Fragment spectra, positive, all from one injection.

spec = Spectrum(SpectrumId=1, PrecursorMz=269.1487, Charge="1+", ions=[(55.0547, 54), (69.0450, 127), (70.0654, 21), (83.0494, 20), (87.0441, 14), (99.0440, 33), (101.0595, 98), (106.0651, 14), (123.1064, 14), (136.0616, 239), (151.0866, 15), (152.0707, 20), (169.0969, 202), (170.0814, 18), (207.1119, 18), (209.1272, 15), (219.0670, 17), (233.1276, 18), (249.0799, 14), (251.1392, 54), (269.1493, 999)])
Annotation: Ion formula probably C13H21N2O4+. Another ion of the same compound would help confirm this. Estimated probability 0.53. tR 28 s.
Peaks: m/z 269.1493 precursor; m/z 251.1392 C13H19N2O3+; m/z 233.1276 C13H17N2O2+; m/z 207.1119 C11H15N2O2+; m/z 170.0814 C8H12NO3+; m/z 169.0969 C8H13N2O2+; m/z 152.0707 C8H10NO2+; m/z 151.0866 C8H11N2O+; m/z 106.0651 C7H8N+; m/z 101.0595 C5H9O2+; m/z 99.0440 C5H7O2+; m/z 87.0441 C4H7O2+; m/z 83.0494 C5H7O+; m/z 70.0654 C4H8N+; m/z 69.0450 C3H5N2+; m/z 55.0547 C4H7+

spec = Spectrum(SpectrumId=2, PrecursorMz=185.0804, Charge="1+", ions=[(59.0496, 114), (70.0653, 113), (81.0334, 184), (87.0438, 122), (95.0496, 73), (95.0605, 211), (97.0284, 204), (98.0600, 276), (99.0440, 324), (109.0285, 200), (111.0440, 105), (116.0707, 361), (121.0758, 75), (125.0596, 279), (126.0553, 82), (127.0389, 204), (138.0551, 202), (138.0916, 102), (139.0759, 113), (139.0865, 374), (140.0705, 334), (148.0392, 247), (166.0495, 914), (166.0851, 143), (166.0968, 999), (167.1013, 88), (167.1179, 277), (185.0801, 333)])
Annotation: Losses from the precursor: CH2O2 to 139.0759, C2H4O2 to 125.0596. Low-mass fragments fit 140.0705 C7H10NO2+, 139.0865 C7H11N2O+, 139.0759 C8H11O2+, 138.0551 C7H8NO2+, 127.0389 C6H7O3+, 126.0553 C6H8NO2+, 125.0596 C7H9O2+, 121.0758 C7H9N2+, 116.0707 C5H10NO2+, 111.0440 C6H7O2+, 109.0285 C6H5O2+, 99.0440 C5H7O2+, 97.0284 C5H5O2+, 95.0605 C5H7N2+, 95.0496 C6H7O+, 87.0438 C4H7O2+, 81.0334 C5H5O+, 59.0496 C3H7O+. Formula: undetermined. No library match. tR 29 s.

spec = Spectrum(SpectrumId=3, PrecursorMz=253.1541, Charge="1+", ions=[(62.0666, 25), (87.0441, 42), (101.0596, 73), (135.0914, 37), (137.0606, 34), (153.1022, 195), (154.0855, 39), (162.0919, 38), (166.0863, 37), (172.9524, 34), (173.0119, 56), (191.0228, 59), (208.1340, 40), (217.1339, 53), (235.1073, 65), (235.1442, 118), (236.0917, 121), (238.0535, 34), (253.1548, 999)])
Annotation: Ion formula probably C13H21N2O3+. Estimated probability 0.61. tR 29 s.
Peaks: m/z 253.1548 precursor; m/z 235.1442 C13H19N2O2+; m/z 217.1339 C13H17N2O+; m/z 208.1340 C12H18NO2+; m/z 166.0863 C9H12NO2+; m/z 162.0919 C10H12NO+; m/z 154.0855 C8H12NO2+; m/z 153.1022 C8H13N2O+; m/z 137.0606 C8H9O2+; m/z 135.0914 C8H11N2+; m/z 101.0596 C5H9O2+; m/z 87.0441 C4H7O2+

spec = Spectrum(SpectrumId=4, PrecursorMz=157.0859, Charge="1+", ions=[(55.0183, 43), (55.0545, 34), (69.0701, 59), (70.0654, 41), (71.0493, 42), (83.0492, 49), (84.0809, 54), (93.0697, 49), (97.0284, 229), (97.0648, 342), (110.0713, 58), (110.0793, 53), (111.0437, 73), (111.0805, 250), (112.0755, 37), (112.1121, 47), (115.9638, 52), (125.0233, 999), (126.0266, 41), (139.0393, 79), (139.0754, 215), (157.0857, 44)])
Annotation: Ion C8H13O3+, likely [M+H]+ of C8H12O3; structure open. Estimated probability 0.93. tR 29 s.
Peaks: m/z 157.0857 precursor; m/z 139.0754 C8H11O2+; m/z 111.0805 C7H11O+; m/z 111.0437 C6H7O2+; m/z 97.0648 C6H9O+; m/z 97.0284 C5H5O2+; m/z 93.0697 C7H9+; m/z 83.0492 C5H7O+; m/z 71.0493 C4H7O+; m/z 69.0701 C5H9+; m/z 55.0183 C3H3O+

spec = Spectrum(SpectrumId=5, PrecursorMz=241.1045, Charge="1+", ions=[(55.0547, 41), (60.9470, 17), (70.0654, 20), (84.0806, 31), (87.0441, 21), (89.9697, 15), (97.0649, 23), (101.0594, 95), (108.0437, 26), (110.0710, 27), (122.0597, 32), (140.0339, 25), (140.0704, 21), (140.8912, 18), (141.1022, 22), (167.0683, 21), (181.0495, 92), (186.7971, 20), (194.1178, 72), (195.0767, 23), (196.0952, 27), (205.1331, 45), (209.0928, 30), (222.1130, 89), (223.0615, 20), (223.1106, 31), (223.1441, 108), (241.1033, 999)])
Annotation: Low-mass fragments fit 122.0597 C7H8NO+, 110.0710 C5H8N3+, 101.0594 C5H9O2+, 97.0649 C6H9O+, 87.0441 C4H7O2+, 84.0806 C5H10N+, 70.0654 C4H8N+, 55.0547 C4H7+. Formula: undetermined. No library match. tR 29 s.

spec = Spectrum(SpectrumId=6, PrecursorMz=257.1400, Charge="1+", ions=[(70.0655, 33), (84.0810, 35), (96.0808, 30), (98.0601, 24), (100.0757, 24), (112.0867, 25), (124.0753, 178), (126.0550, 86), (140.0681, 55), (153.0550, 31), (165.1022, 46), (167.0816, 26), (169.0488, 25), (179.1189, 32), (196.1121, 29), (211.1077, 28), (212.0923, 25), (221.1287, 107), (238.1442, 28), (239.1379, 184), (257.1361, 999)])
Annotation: Low-mass fragments fit 165.1022 C9H13N2O+, 153.0550 C8H9O3+, 124.0753 C7H10NO+, 112.0867 C5H10N3+, 100.0757 C5H10NO+, 98.0601 C5H8NO+, 96.0808 C6H10N+, 84.0810 C5H10N+, 70.0655 C4H8N+. Formula: undetermined. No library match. tR 30 s.

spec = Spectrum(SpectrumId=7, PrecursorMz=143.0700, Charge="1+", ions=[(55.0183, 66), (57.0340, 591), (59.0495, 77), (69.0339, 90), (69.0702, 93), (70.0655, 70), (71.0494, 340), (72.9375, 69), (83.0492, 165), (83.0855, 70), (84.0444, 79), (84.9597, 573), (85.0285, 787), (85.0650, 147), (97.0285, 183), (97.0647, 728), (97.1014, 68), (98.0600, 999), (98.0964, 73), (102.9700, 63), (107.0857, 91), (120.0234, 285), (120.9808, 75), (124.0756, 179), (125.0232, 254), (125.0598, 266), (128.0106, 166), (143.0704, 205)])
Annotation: Ion C7H11O3+, likely [M+H]+ of C7H10O3; structure open. Estimated probability 0.74. tR 30 s.
Peaks: m/z 143.0704 precursor; m/z 125.0598 C7H9O2+; m/z 97.0647 C6H9O+; m/z 97.0285 C5H5O2+; m/z 85.0650 C5H9O+; m/z 85.0285 C4H5O2+; m/z 83.0492 C5H7O+; m/z 71.0494 C4H7O+; m/z 69.0702 C5H9+; m/z 69.0339 C4H5O+; m/z 59.0495 C3H7O+; m/z 57.0340 C3H5O+; m/z 55.0183 C3H3O+

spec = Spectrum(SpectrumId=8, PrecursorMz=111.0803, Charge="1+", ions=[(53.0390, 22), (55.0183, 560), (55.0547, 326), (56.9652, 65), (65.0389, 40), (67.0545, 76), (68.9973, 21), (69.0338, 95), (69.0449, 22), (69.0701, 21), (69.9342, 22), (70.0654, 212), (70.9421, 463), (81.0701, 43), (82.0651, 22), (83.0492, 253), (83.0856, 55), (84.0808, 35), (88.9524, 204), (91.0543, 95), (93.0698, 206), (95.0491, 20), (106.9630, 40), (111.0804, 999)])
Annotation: Losses from the precursor: H2O to 93.0698, C2H4 to 83.0492, C3H6 to 69.0338, C4H8 to 55.0183. Low-mass fragments fit 93.0698 C7H9+, 83.0856 C6H11+, 83.0492 C5H7O+, 81.0701 C6H9+, 70.0654 C4H8N+, 69.0338 C4H5O+, 67.0545 C5H7+, 65.0389 C5H5+, 55.0547 C4H7+, 55.0183 C3H3O+. Formula: undetermined. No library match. tR 30 s.

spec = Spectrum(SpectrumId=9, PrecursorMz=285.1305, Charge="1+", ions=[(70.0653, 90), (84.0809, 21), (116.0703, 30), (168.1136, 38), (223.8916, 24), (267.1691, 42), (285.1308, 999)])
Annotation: Low-mass fragments fit 116.0703 C5H10NO2+, 84.0809 C5H10N+, 70.0653 C4H8N+. Formula: undetermined. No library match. tR 30 s.

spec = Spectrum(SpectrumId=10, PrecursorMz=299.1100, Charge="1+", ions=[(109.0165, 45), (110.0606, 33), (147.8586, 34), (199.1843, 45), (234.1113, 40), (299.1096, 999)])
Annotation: Ion formula probably C12H20NaO7+. Another ion of the same compound would help confirm this. tR 32 s.

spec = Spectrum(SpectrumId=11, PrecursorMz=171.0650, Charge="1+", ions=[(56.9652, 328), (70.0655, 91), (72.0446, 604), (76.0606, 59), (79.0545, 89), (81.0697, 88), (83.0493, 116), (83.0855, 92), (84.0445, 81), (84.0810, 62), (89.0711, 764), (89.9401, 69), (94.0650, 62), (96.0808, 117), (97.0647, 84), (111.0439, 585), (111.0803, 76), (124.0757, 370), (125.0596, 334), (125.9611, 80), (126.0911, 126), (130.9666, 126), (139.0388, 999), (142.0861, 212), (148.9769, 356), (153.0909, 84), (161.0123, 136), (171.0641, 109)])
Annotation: Ion C8H11O4+, likely [M+H]+ of C8H10O4; structure open. tR 33 s.

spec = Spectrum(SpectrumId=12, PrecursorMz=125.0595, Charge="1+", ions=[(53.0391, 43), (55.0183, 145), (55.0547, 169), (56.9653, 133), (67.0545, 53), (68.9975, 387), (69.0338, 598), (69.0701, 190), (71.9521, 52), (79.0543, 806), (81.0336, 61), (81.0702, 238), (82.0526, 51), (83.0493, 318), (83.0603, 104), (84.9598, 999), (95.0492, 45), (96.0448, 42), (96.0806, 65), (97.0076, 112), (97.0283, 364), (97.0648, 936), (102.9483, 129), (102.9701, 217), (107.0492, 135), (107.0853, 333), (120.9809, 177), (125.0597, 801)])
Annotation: The ion is C7H9O2+. Estimated probability 0.99. tR 33 s.
Peaks: m/z 125.0597 precursor; m/z 107.0492 C7H7O+; m/z 97.0648 C6H9O+; m/z 97.0283 C5H5O2+; m/z 95.0492 C6H7O+; m/z 83.0493 C5H7O+; m/z 81.0702 C6H9+; m/z 81.0336 C5H5O+; m/z 79.0543 C6H7+; m/z 69.0701 C5H9+; m/z 69.0338 C4H5O+; m/z 68.9975 C3HO2+; m/z 67.0545 C5H7+; m/z 55.0547 C4H7+; m/z 55.0183 C3H3O+; m/z 53.0391 C4H5+

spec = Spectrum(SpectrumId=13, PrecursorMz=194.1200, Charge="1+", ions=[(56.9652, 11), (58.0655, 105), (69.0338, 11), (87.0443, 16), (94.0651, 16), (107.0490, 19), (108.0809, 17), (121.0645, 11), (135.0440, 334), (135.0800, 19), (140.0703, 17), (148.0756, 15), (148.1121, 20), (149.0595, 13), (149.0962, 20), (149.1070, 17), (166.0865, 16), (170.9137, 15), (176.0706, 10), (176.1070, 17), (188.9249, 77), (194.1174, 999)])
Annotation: Ion C11H16NO2+, likely [M+H]+ of C11H15NO2; structure open. Estimated probability 0.86. tR 33 s.
Structure candidates for C11H15NO2 [M+H]+, most likely first: Butyl 4-aminobenzoate, CCCCOC(=O)c1ccc(N)cc1 (0.28); pentyl pyridine-4-carboxylate, CCCCCOC(=O)c1ccncc1 (0.07); not listed (0.65)
Peaks: m/z 194.1174 precursor; m/z 176.1070 C11H14NO+; m/z 166.0865 C9H12NO2+; m/z 149.0962 C10H13O+; m/z 148.1121 C10H14N+; m/z 148.0756 C9H10NO+; m/z 140.0703 C7H10NO2+; m/z 135.0800 C9H11O+; m/z 135.0440 C8H7O2+; m/z 108.0809 C7H10N+; m/z 107.0490 C7H7O+; m/z 94.0651 C6H8N+; m/z 87.0443 C4H7O2+; m/z 58.0655 C3H8N+

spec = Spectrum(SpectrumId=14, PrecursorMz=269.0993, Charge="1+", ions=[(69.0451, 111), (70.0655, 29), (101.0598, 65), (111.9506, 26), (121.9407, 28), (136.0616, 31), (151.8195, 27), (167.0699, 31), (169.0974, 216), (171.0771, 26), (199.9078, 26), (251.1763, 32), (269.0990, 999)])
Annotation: Low-mass fragments fit 136.0616 C5H6N5+, 101.0598 C5H9O2+, 70.0655 C4H8N+, 69.0451 C3H5N2+. Formula: undetermined. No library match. tR 34 s.

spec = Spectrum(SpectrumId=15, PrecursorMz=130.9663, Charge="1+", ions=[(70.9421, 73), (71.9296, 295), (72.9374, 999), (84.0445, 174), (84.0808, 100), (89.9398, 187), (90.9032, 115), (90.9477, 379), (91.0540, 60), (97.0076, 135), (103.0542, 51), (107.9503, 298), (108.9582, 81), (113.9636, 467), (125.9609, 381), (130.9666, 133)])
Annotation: Likely inorganic or metal-containing ion. Estimated probability 0.80. tR 34 s.

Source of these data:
Species: Homo sapiens
MS platform: Q Exactive
Preparation in this study: Stool extracted with ethanol-water (9:1); reverse-phase C18 LC-MS/MS on a Q Exactive, positive electrospray mode, 5 uL injection.
Extract: ethanol-water (9:1)
Method: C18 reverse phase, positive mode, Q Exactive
Material: stool
Time: visit 2
Treatment: sleep restriction/sleep loss
Project: ONR Primary - Stool
